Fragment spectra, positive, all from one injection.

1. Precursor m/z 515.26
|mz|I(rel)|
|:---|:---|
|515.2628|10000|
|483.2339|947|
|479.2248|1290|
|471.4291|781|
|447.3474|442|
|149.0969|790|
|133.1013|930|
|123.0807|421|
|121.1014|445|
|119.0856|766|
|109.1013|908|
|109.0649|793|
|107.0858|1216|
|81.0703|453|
Low-mass fragments fit 149.0969 C10H13O+, 133.1013 C10H13+, 123.0807 C8H11O+, 121.1014 C9H13+, 119.0856 C9H11+, 109.1013 C8H13+, 109.0649 C7H9O+, 107.0858 C8H11+, 81.0703 C6H9+. Formula: undetermined. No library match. It comes off at 10.3 min.

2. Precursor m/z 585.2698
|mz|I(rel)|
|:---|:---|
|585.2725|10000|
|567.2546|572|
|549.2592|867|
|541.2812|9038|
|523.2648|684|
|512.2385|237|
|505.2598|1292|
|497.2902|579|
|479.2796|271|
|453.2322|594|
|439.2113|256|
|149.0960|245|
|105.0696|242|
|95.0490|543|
Low-mass fragments fit 95.0490 C6H7O+. Formula: undetermined. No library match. It comes off at 10.4 min.

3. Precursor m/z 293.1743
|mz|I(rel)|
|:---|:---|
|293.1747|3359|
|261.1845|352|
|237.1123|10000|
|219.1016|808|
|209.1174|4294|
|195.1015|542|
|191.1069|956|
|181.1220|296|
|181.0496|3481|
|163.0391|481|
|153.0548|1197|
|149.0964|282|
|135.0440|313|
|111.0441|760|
Low-mass fragments fit 153.0548 C8H9O3+, 111.0441 C6H7O2+. Formula: undetermined. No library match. It comes off at 10.4 min.

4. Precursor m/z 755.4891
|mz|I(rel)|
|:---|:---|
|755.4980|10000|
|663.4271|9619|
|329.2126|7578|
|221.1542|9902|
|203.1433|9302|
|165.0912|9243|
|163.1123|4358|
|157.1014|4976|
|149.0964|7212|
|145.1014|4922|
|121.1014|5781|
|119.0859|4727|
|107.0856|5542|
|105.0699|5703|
Low-mass fragments fit 163.1123 C11H15O+, 149.0964 C10H13O+, 121.1014 C9H13+, 119.0859 C9H11+, 107.0856 C8H11+, 105.0699 C8H9+. Formula: undetermined. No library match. It comes off at 10.7 min.

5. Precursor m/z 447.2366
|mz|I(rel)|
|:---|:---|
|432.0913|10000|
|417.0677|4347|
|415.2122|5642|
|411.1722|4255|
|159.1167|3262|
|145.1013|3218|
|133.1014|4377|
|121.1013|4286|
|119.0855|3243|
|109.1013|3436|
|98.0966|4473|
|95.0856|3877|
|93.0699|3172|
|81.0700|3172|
Low-mass fragments fit 159.1167 C12H15+, 133.1014 C10H13+, 121.1013 C9H13+, 119.0855 C9H11+, 109.1013 C8H13+, 98.0966 C6H12N+, 95.0856 C7H11+, 93.0699 C7H9+, 81.0700 C6H9+. Formula: undetermined. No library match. It comes off at 10.2 min.

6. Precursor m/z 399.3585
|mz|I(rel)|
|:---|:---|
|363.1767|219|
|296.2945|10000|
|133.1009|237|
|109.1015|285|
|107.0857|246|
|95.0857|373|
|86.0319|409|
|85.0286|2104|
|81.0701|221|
Low-mass fragments fit 85.0286 C4H5O2+. Formula: undetermined. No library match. It comes off at 10.2 min.

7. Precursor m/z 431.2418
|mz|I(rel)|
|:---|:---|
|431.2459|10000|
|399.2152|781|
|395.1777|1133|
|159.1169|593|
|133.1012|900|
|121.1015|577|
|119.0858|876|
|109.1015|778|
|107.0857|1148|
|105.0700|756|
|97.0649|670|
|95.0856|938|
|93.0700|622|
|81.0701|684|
Low-mass fragments fit 159.1169 C12H15+, 133.1012 C10H13+, 121.1015 C9H13+, 119.0858 C9H11+, 109.1015 C8H13+, 107.0857 C8H11+, 105.0700 C8H9+, 97.0649 C6H9O+, 95.0856 C7H11+, 93.0700 C7H9+, 81.0701 C6H9+. Formula: undetermined. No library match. It comes off at 10.5 min.

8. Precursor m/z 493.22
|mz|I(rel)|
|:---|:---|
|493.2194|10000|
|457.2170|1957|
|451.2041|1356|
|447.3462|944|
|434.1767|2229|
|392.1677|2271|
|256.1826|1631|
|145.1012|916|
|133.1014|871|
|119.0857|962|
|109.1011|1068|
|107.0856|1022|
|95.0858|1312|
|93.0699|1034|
Low-mass fragments fit 133.1014 C10H13+, 119.0857 C9H11+, 109.1011 C8H13+, 107.0856 C8H11+, 95.0858 C7H11+, 93.0699 C7H9+. Formula: undetermined. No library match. It comes off at 10.3 min.

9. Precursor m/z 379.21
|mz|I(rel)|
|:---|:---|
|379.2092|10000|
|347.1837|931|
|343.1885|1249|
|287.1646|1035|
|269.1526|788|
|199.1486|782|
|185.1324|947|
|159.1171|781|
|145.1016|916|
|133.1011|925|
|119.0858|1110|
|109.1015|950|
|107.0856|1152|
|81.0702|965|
Low-mass fragments fit 159.1171 C12H15+, 133.1011 C10H13+, 119.0858 C9H11+, 109.1015 C8H13+, 107.0856 C8H11+, 81.0702 C6H9+. Formula: undetermined. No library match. It comes off at 10.2 min.

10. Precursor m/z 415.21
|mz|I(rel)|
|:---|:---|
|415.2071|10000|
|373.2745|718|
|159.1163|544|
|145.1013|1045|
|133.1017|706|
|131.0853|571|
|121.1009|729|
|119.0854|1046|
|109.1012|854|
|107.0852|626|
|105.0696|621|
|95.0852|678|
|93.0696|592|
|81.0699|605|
Low-mass fragments fit 159.1163 C12H15+, 133.1017 C10H13+, 131.0853 C10H11+, 121.1009 C9H13+, 119.0854 C9H11+, 109.1012 C8H13+, 107.0852 C8H11+, 105.0696 C8H9+, 95.0852 C7H11+, 93.0696 C7H9+, 81.0699 C6H9+. Formula: undetermined. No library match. It comes off at 10.4 min.

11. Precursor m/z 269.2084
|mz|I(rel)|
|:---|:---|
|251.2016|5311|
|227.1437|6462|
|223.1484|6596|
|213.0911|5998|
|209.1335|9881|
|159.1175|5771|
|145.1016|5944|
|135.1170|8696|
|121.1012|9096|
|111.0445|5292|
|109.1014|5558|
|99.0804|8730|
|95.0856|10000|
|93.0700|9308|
Formula: undetermined. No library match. It comes off at 10.4 min.

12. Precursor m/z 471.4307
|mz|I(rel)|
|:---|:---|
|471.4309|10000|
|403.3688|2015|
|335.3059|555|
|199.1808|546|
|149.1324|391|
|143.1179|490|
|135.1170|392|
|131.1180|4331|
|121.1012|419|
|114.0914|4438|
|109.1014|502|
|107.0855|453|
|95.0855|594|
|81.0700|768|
Low-mass fragments fit 149.1324 C11H17+, 143.1179 C7H15N2O+, 135.1170 C10H15+, 131.1180 C6H15N2O+, 121.1012 C9H13+, 114.0914 C6H12NO+, 109.1014 C8H13+, 107.0855 C8H11+, 95.0855 C7H11+, 81.0700 C6H9+. Formula: undetermined. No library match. It comes off at 10.5 min.

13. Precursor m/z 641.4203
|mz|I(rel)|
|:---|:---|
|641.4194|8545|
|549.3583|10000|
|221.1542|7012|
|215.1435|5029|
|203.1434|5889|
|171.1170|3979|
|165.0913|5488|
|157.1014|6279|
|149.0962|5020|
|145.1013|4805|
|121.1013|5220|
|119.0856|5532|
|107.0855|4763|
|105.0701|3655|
Low-mass fragments fit 171.1170 C13H15+, 149.0962 C10H13O+, 121.1013 C9H13+, 119.0856 C9H11+, 107.0855 C8H11+, 105.0701 C8H9+. Formula: undetermined. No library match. It comes off at 10.4 min.

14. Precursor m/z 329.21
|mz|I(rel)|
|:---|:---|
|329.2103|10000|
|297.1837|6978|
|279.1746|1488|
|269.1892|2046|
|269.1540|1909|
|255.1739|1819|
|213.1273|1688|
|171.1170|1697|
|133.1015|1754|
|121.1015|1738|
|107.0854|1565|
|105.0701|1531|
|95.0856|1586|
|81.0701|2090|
Low-mass fragments fit 171.1170 C13H15+, 133.1015 C10H13+, 121.1015 C9H13+, 107.0854 C8H11+, 105.0701 C8H9+, 95.0856 C7H11+, 81.0701 C6H9+. Formula: undetermined. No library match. It comes off at 10.6 min.

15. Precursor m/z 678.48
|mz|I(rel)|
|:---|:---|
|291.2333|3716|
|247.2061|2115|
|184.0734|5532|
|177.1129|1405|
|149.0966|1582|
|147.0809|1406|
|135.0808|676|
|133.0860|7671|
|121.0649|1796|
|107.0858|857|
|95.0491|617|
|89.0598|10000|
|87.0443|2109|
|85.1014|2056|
Low-mass fragments fit 149.0966 C10H13O+, 135.0808 C9H11O+, 133.0860 C6H13O3+, 121.0649 C8H9O+, 107.0858 C8H11+, 95.0491 C6H7O+, 89.0598 C4H9O2+, 87.0443 C4H7O2+, 85.1014 C6H13+. Formula: undetermined. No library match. It comes off at 10.6 min.

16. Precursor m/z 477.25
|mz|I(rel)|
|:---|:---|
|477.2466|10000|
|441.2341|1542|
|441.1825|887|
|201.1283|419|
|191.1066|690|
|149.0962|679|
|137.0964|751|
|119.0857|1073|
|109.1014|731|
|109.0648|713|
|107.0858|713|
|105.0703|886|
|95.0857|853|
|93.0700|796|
Low-mass fragments fit 149.0962 C10H13O+, 137.0964 C9H13O+, 119.0857 C9H11+, 109.1014 C8H13+, 109.0648 C7H9O+, 107.0858 C8H11+, 105.0703 C8H9+, 95.0857 C7H11+, 93.0700 C7H9+. Formula: undetermined. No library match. It comes off at 10.3 min.

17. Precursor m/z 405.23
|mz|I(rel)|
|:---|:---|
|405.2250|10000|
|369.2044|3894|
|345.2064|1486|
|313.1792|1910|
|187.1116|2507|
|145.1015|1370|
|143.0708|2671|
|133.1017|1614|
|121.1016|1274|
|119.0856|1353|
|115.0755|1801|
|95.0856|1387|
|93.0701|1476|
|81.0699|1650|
Low-mass fragments fit 143.0708 C7H11O3+, 133.1017 C10H13+, 121.1016 C9H13+, 119.0856 C9H11+, 115.0755 C6H11O2+, 95.0856 C7H11+, 93.0701 C7H9+, 81.0699 C6H9+. Formula: undetermined. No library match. It comes off at 10.5 min.

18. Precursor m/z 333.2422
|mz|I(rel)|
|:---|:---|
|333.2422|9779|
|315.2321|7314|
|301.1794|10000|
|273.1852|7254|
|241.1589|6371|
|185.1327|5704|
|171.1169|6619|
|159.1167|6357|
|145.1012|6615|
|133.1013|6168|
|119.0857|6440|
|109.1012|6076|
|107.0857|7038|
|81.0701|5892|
Low-mass fragments fit 171.1169 C13H15+, 159.1167 C12H15+, 133.1013 C10H13+, 119.0857 C9H11+, 109.1012 C8H13+, 107.0857 C8H11+, 81.0701 C6H9+. Formula: undetermined. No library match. It comes off at 10.6 min.

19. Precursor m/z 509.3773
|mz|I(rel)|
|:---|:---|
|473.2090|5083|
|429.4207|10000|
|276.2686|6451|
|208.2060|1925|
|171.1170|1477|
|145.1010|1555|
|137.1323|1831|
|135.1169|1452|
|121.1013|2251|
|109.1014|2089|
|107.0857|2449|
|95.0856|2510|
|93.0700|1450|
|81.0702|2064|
Low-mass fragments fit 171.1170 C13H15+, 137.1323 C10H17+, 135.1169 C10H15+, 121.1013 C9H13+, 109.1014 C8H13+, 107.0857 C8H11+, 95.0856 C7H11+, 93.0700 C7H9+, 81.0702 C6H9+. Formula: undetermined. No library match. It comes off at 10.3 min.

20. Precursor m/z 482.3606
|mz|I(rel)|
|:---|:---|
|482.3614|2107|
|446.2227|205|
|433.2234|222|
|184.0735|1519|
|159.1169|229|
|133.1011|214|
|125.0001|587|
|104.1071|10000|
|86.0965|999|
Low-mass fragments fit 104.1071 C5H14NO+, 86.0965 C5H12N+. Formula: undetermined. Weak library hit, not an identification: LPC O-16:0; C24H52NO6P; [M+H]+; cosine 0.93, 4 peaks. It comes off at 10.4 min.

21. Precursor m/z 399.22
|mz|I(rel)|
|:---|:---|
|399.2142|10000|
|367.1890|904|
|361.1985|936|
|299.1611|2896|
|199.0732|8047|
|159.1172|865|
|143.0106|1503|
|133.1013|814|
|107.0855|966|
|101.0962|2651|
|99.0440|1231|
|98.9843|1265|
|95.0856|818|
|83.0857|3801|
Low-mass fragments fit 159.1172 C12H15+, 133.1013 C10H13+, 107.0855 C8H11+, 101.0962 C6H13O+, 99.0440 C5H7O2+, 95.0856 C7H11+, 83.0857 C6H11+. Formula: undetermined. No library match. It comes off at 10.4 min.

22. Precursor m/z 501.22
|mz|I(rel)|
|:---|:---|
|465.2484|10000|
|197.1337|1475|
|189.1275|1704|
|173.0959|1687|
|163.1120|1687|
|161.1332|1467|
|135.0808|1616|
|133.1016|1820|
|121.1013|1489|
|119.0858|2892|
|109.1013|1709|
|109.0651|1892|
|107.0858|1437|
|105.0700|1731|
Low-mass fragments fit 163.1120 C11H15O+, 161.1332 C12H17+, 135.0808 C9H11O+, 133.1016 C10H13+, 121.1013 C9H13+, 119.0858 C9H11+, 109.1013 C8H13+, 109.0651 C7H9O+, 107.0858 C8H11+, 105.0700 C8H9+. Formula: undetermined. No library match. It comes off at 10.7 min.

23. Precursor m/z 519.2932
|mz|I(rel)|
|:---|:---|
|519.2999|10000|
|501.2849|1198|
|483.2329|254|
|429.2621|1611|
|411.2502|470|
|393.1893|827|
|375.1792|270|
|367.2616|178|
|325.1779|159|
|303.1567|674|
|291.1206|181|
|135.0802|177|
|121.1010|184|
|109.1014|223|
Low-mass fragments fit 121.1010 C9H13+, 109.1014 C8H13+. Formula: undetermined. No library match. It comes off at 10.3 min.

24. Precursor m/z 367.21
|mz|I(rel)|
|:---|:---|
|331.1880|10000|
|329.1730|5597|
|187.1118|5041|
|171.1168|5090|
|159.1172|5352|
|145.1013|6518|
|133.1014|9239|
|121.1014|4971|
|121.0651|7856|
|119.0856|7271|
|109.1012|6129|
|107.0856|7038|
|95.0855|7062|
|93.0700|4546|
Low-mass fragments fit 171.1168 C13H15+, 159.1172 C12H15+, 133.1014 C10H13+, 121.1014 C9H13+, 121.0651 C8H9O+, 119.0856 C9H11+, 109.1012 C8H13+, 107.0856 C8H11+, 95.0855 C7H11+, 93.0700 C7H9+. Formula: undetermined. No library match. It comes off at 10.5 min.

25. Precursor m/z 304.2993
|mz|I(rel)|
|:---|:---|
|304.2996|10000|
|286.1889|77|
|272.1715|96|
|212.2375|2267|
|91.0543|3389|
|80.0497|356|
Low-mass fragments fit 91.0543 C7H7+, 80.0497 C5H6N+. Formula: undetermined. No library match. It comes off at 10.3 min.

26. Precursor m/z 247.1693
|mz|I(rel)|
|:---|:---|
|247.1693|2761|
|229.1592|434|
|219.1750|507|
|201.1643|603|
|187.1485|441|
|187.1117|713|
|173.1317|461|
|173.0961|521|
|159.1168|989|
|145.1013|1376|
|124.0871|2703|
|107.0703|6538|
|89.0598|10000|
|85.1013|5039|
Low-mass fragments fit 159.1168 C12H15+, 89.0598 C4H9O2+, 85.1013 C6H13+. Formula: undetermined. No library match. It comes off at 10.3 min.

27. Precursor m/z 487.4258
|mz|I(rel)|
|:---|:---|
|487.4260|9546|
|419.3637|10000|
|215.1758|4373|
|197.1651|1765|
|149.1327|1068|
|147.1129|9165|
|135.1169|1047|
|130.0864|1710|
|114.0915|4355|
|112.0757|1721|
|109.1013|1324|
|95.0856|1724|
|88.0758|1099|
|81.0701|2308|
Low-mass fragments fit 149.1327 C11H17+, 147.1129 C6H15N2O2+, 135.1169 C10H15+, 130.0864 C6H12NO2+, 114.0915 C6H12NO+, 112.0757 C6H10NO+, 109.1013 C8H13+, 95.0856 C7H11+, 88.0758 C4H10NO+, 81.0701 C6H9+. Formula: undetermined. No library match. It comes off at 10.4 min.

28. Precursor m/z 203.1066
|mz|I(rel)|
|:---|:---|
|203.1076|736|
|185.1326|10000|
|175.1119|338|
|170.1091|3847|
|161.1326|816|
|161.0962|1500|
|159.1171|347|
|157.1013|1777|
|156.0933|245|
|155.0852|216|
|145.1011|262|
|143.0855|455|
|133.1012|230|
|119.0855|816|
Low-mass fragments fit 119.0855 C9H11+. Formula: undetermined. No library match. It comes off at 10.4 min.

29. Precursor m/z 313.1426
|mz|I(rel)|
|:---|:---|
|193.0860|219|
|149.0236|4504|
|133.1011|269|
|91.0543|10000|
Low-mass fragments fit 91.0543 C7H7+. Formula: undetermined. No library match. It comes off at 10.5 min.

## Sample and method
Source given for the study: environmental samples
Mass spectrometer: Q Exactive
Method: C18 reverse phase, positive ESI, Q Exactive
Material: seawater dissolved organic matter
Extract: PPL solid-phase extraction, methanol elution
Latitude and longitude as deposited: 34.85 N, 121.52 W
Project: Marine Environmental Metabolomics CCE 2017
